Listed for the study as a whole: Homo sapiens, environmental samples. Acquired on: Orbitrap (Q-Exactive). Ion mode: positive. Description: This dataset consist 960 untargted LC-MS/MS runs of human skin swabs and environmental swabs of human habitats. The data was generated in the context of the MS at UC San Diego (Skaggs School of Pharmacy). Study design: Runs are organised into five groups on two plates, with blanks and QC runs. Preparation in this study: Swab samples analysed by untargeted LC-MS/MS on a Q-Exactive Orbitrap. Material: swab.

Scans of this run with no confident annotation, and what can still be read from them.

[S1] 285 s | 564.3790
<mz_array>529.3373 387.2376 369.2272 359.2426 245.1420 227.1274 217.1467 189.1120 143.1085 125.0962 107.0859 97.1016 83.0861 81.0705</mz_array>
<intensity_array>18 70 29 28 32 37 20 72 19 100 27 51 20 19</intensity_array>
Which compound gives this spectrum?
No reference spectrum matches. No confident formula. Fragments with one fitting formula: 107.0859 C8H11+, 97.1016 C7H13+, 83.0861 C6H11+, 81.0705 C6H9+.

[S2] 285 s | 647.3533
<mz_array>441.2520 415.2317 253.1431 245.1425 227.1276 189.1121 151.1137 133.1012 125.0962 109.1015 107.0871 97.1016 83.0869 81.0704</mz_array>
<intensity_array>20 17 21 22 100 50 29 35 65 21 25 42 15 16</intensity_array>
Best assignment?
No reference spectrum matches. No confident formula. Fragments with one fitting formula: 133.1012 C10H13+, 109.1015 C8H13+, 97.1016 C7H13+, 81.0704 C6H9+.

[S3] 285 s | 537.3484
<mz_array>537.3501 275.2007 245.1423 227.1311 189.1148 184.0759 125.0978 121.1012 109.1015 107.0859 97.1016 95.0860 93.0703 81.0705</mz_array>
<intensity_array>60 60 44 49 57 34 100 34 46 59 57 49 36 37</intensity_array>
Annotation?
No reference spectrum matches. No confident formula. Fragments with one fitting formula: 121.1012 C9H13+, 109.1015 C8H13+, 107.0859 C8H11+, 97.1016 C7H13+, 95.0860 C7H11+, 93.0703 C7H9+, 81.0705 C6H9+.

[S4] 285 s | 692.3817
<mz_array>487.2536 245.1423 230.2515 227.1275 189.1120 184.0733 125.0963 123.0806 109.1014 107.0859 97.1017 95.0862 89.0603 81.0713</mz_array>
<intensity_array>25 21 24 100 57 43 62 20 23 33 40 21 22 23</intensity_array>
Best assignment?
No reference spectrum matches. Tentative formulas, best first: C33H58NO14+ (83% of fragment height). Fragments with one fitting formula: 123.0806 C8H11O+, 109.1014 C8H13+, 107.0859 C8H11+, 97.1017 C7H13+, 95.0862 C7H11+, 89.0603 C4H9O2+. Possible markers: 89.0603 (polyethylene glycol unit).

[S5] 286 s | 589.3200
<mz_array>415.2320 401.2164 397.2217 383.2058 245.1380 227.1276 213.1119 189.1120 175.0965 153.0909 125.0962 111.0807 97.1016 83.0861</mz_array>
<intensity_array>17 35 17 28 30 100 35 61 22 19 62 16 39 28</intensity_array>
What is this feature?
Ion formula probably C29H49O12+.

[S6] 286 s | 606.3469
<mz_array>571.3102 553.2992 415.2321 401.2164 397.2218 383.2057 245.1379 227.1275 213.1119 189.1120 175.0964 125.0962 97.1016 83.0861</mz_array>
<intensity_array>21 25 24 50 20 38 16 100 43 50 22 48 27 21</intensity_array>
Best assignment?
Ion formula probably C29H52NO12+.

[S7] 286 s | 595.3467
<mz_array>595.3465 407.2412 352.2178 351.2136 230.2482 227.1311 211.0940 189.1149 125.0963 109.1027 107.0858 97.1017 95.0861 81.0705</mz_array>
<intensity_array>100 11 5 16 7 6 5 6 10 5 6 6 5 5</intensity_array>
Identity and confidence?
Ion formula probably C32H51O10+. This ion alone may not settle the call.

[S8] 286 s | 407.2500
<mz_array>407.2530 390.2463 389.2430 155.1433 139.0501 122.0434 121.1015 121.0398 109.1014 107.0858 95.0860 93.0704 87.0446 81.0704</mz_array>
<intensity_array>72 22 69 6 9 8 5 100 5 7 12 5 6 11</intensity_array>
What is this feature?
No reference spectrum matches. No confident formula. Fragments with one fitting formula: 155.1433 C10H19O+, 139.0501 C6H7N2O2+, 107.0858 C8H11+, 95.0860 C7H11+, 87.0446 C4H7O2+, 81.0704 C6H9+.

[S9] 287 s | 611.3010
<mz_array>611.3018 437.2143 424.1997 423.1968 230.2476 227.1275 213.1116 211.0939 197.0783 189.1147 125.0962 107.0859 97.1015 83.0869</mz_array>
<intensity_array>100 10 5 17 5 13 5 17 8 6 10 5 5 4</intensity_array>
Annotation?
Ion formula probably C29H48NaO12+.

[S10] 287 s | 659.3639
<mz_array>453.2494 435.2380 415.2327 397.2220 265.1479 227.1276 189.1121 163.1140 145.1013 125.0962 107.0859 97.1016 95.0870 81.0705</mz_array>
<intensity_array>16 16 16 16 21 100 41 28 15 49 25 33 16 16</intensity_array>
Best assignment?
Ion formula probably C31H56NaO13+. The call may need more than this one scan.

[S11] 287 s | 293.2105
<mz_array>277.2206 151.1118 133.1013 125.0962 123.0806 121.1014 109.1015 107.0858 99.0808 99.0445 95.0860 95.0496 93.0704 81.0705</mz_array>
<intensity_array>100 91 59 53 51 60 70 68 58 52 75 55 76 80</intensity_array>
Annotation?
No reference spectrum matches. No confident formula. Fragments with one fitting formula: 151.1118 C10H15O+, 133.1013 C10H13+, 121.1014 C9H13+, 109.1015 C8H13+, 107.0858 C8H11+, 95.0860 C7H11+, 93.0704 C7H9+, 81.0705 C6H9+.

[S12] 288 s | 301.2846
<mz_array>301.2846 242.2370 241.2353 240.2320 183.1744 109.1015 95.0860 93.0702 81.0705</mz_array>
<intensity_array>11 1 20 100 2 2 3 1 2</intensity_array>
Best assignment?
[M+H]+ of C17H36N2O2; probably lauramidopropyl dimethylamine oxide, CCCCCCCCCCCC(=O)NCCC[N+](C)(C)[O-] or a near isomer.
Possible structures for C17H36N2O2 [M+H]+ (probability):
lauramidopropyl dimethylamine oxide, CCCCCCCCCCCC(=O)NCCC[N+](C)(C)[O-] (76%)
something else (24%)

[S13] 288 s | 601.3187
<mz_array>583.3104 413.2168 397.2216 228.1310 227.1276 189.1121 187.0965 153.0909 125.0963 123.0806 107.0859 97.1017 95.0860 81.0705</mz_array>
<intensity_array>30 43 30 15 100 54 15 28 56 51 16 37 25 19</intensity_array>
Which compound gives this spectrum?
C30H49O12+; most likely C30H48O12 as [M+H]+. No structure assigned. This scan alone may not settle the call.

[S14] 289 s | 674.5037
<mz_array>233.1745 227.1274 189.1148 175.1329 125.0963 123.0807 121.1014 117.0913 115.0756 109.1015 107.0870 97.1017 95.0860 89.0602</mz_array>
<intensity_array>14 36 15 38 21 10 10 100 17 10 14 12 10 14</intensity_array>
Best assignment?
Tentatively PPG (11), CC(O)COC(C)COC(C)COC(C)COC(C)COC(C)COC(C)COC(C)COC(C)COC(C)COC(C)CO (C33H68O12, [M+NH4]+). This scan alone may not settle the call.
Possible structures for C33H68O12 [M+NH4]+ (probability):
PPG (11), CC(O)COC(C)COC(C)COC(C)COC(C)COC(C)COC(C)COC(C)COC(C)COC(C)COC(C)CO (66%)
something else (34%)

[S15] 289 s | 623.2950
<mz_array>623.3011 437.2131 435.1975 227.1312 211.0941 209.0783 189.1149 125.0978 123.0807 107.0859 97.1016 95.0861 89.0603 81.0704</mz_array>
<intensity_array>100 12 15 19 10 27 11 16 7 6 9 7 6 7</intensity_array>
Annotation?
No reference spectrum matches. No confident formula. Fragments with one fitting formula: 123.0807 C8H11O+, 107.0859 C8H11+, 97.1016 C7H13+, 95.0861 C7H11+, 89.0603 C4H9O2+, 81.0704 C6H9+. Possible markers: 89.0603 (polyethylene glycol unit).

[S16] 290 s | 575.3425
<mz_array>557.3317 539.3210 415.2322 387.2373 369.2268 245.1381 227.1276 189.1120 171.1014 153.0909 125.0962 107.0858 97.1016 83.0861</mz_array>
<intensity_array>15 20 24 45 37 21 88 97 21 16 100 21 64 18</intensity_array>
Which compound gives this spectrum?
Ion formula probably C29H51O11+.

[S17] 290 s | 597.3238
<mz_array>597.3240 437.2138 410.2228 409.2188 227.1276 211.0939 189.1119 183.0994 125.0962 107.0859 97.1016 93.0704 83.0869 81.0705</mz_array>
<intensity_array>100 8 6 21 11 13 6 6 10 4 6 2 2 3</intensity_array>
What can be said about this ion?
Ion formula probably C29H50NaO11+.

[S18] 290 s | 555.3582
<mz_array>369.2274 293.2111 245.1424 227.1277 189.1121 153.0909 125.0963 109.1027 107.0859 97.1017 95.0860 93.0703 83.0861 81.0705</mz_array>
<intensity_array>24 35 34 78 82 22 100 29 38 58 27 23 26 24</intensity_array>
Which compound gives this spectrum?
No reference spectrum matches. No confident formula. Fragments with one fitting formula: 107.0859 C8H11+, 97.1017 C7H13+, 95.0860 C7H11+, 93.0703 C7H9+, 83.0861 C6H11+, 81.0705 C6H9+.

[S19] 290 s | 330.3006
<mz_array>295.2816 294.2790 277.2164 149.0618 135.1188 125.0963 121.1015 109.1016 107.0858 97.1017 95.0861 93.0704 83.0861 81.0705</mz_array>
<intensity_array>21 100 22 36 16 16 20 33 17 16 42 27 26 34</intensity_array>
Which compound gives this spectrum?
Ion formula probably C19H40NO3+.

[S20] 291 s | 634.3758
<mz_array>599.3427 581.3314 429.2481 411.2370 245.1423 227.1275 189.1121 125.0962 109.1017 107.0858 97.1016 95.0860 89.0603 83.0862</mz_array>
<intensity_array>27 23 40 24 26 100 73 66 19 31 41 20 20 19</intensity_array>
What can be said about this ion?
Ion formula probably C31H56NO12+.

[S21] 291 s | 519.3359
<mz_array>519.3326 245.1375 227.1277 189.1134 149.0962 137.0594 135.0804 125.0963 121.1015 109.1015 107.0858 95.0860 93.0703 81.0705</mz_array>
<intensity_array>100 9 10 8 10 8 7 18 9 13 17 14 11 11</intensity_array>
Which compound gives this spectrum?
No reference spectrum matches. No confident formula. Fragments with one fitting formula: 149.0962 C10H13O+, 135.0804 C9H11O+, 121.1015 C9H13+, 109.1015 C8H13+, 107.0858 C8H11+, 95.0860 C7H11+, 93.0703 C7H9+, 81.0705 C6H9+.

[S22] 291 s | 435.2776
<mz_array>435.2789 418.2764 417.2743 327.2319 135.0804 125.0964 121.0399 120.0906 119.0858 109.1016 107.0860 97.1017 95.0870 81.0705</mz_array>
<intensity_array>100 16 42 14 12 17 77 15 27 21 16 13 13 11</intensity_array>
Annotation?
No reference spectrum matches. No confident formula. Fragments with one fitting formula: 119.0858 C9H11+, 109.1016 C8H13+, 107.0860 C8H11+, 97.1017 C7H13+, 81.0705 C6H9+.

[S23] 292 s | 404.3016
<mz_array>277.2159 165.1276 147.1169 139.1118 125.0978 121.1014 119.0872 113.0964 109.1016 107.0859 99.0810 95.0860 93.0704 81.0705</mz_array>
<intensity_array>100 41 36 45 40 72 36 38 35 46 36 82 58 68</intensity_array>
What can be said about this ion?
Tentatively the lipid MG 18:2;O2 (C21H38O6, [M+NH4]+).

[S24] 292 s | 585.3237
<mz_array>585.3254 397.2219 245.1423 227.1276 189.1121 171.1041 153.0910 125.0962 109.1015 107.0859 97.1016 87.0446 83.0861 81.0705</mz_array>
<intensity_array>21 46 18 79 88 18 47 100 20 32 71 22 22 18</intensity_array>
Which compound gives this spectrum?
Ion formula probably C30H49O11+.

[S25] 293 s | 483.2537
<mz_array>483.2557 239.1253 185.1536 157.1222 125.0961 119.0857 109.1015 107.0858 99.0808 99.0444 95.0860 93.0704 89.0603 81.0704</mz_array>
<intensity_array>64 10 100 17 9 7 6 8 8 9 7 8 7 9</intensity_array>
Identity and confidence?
Ion formula probably C23H40NaO9+. This ion alone may not settle the call.

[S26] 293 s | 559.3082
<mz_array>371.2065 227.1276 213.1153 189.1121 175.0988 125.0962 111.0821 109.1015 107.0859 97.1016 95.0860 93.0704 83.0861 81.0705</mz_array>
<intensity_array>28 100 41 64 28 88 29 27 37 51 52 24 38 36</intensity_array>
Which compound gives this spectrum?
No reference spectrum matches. No confident formula. Fragments with one fitting formula: 109.1015 C8H13+, 107.0859 C8H11+, 97.1016 C7H13+, 95.0860 C7H11+, 93.0704 C7H9+, 83.0861 C6H11+, 81.0705 C6H9+.

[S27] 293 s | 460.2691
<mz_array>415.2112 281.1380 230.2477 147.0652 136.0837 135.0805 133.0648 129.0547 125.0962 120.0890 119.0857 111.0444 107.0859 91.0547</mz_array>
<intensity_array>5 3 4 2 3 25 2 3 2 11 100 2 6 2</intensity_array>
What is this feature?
Ion formula probably C26H38NO6+. This scan alone may not settle the call.

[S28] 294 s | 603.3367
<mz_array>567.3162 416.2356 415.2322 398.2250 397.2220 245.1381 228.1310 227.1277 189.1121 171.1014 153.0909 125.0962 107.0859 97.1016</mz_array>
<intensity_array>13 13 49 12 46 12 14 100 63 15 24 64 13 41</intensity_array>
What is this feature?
Ion formula probably C30H51O12+.

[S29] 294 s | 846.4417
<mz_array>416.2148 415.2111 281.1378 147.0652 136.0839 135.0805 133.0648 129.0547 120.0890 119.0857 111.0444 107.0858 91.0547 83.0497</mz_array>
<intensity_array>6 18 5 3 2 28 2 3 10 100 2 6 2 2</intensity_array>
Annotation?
Ion formula probably C48H64NO12+. This ion alone may not settle the call.
